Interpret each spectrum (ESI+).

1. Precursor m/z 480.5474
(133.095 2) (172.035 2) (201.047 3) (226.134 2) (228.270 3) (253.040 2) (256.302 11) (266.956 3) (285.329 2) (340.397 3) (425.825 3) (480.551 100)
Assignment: Ion formula probably C33H70N+. A better scan would help confirm this. Retention 7.8 min.

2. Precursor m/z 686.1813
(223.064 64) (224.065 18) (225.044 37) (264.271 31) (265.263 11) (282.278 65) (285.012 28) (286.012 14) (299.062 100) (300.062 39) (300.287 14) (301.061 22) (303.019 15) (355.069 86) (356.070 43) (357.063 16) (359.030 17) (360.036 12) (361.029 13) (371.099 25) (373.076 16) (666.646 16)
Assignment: Likely siloxane background ion. Retention 9.3 min.

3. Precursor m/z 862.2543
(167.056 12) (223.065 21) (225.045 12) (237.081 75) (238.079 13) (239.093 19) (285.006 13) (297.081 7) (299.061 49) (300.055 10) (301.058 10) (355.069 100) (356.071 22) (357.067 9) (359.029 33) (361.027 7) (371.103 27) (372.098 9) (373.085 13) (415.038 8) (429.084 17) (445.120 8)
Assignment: Likely siloxane background ion. Retention 10.3 min.

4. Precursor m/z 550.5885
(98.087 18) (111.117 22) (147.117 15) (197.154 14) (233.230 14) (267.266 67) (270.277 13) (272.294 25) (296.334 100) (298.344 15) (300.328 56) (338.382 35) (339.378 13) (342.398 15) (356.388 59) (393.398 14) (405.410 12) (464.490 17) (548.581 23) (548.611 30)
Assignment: Ion formula probably C37H76NO+. A better scan would help confirm this. Retention 10.3 min.

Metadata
Acquired on: maXis
Method: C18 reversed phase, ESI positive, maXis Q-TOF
Run type: blank
Data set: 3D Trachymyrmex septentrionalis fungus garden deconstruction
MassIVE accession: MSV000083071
